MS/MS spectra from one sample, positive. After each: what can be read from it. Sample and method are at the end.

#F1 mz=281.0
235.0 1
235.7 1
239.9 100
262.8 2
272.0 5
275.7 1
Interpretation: Likely inorganic or metal-containing ion. Retention time: 550 s. Energy setting: 35.

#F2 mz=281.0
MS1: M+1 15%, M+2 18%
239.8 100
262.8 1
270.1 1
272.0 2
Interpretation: Likely inorganic or metal-containing ion. Retention time: 553 s. Energy setting: 35.

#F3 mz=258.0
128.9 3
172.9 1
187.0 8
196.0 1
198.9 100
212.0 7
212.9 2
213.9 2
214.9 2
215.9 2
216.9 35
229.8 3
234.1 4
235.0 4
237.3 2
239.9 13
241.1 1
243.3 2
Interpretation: Likely inorganic or metal-containing ion. Retention time: 560 s. Energy setting: 35.

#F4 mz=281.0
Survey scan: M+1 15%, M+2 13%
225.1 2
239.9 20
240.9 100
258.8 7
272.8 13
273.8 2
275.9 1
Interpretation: Likely inorganic or metal-containing ion. Retention time: 565 s. Energy setting: 35.

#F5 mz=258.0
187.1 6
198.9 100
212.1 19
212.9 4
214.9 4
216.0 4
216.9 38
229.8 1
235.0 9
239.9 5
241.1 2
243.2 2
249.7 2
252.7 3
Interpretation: Likely inorganic or metal-containing ion. Retention time: 566 s. Energy setting: 35.

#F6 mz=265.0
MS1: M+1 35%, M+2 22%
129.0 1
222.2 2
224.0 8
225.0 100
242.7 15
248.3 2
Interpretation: Likely inorganic or metal-containing ion. Retention time: 566 s. Energy setting: 35.

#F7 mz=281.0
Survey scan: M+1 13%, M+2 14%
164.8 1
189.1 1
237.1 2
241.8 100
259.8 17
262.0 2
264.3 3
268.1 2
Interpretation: Likely inorganic or metal-containing ion. Retention time: 569 s. Energy setting: 35.

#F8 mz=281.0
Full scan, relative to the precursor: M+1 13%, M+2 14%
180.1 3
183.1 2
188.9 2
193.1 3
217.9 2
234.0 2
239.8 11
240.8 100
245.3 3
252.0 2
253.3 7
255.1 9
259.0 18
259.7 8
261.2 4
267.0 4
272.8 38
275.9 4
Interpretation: Likely inorganic or metal-containing ion. Retention time: 569 s. Energy setting: 35.

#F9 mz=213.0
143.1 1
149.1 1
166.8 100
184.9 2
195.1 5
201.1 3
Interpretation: Likely inorganic or metal-containing ion. Retention time: 573 s. Energy setting: 35.

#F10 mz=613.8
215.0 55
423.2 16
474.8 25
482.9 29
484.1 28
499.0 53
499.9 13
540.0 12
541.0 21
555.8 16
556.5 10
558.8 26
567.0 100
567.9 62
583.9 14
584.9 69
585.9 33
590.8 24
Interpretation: Likely inorganic or metal-containing ion. The spectrum may be mixed. Retention time: 579 s. Energy setting: 35.

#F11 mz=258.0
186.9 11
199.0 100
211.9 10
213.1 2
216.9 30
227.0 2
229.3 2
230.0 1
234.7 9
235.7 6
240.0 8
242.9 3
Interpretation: Likely inorganic or metal-containing ion. Retention time: 586 s. Energy setting: 35.

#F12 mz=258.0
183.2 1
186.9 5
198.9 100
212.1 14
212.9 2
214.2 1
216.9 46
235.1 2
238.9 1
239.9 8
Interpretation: Likely inorganic or metal-containing ion. Retention time: 592 s. Energy setting: 35.

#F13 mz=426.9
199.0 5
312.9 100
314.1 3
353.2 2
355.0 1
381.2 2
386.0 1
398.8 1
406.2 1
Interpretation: Likely inorganic or metal-containing ion. Retention time: 592 s. Energy setting: 35.

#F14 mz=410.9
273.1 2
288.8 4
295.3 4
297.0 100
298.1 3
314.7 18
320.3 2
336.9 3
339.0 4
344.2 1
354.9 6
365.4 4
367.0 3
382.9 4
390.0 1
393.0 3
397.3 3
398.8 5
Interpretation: Likely inorganic or metal-containing ion. Retention time: 594 s. Energy setting: 35.

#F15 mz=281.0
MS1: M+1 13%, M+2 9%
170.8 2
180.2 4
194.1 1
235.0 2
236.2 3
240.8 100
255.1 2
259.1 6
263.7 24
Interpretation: Likely inorganic or metal-containing ion. Retention time: 594 s. Energy setting: 35.

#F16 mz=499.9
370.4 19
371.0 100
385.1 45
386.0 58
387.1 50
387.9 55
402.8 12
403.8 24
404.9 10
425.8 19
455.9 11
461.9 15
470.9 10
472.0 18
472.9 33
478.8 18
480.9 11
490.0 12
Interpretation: Likely inorganic or metal-containing ion. Retention time: 607 s. Energy setting: 35.

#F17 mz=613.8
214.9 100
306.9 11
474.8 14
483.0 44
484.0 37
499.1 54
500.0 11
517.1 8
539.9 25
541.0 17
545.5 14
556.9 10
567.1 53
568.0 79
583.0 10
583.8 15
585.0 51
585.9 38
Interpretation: Likely inorganic or metal-containing ion. Retention time: 607 s. Energy setting: 35.

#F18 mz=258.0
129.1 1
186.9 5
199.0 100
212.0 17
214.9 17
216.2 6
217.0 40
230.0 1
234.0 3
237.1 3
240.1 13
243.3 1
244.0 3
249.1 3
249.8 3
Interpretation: Likely inorganic or metal-containing ion. Retention time: 617 s. Energy setting: 35.

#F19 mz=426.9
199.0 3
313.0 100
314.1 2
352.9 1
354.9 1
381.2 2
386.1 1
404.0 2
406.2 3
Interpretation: Likely inorganic or metal-containing ion. Retention time: 621 s. Energy setting: 35.

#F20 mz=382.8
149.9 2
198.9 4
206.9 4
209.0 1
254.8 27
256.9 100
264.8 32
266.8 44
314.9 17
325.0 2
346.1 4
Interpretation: Likely inorganic or metal-containing ion. Retention time: 681 s. Energy setting: 35.

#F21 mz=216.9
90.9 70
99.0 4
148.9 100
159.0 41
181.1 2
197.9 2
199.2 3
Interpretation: Likely inorganic or metal-containing ion. Retention time: 681 s. Energy setting: 35.

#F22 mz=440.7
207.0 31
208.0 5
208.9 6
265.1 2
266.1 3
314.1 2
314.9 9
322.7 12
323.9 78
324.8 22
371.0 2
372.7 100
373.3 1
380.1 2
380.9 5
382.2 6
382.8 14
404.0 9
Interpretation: Likely inorganic or metal-containing ion. Retention time: 681 s. Energy setting: 35.

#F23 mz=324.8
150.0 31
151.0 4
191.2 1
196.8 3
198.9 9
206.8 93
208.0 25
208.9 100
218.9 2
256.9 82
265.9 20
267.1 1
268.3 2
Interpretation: Likely inorganic or metal-containing ion. Retention time: 685 s. Energy setting: 35.

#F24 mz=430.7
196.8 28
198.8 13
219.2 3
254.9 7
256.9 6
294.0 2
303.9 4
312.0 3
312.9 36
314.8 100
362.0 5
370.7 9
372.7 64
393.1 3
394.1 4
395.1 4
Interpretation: Likely inorganic or metal-containing ion. Retention time: 689 s. Energy setting: 35.

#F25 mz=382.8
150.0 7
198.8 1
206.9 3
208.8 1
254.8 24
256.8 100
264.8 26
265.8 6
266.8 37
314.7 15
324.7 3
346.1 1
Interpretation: Likely inorganic or metal-containing ion. Retention time: 690 s. Energy setting: 35.

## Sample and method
Listed for the study as a whole: food metagenome, blank sample
Mass spectrometer: LTQ-FT (Thermo Fisher Scientific)
Sample metadata: food: Cheese (Parmesan); organism: food metagenome
Data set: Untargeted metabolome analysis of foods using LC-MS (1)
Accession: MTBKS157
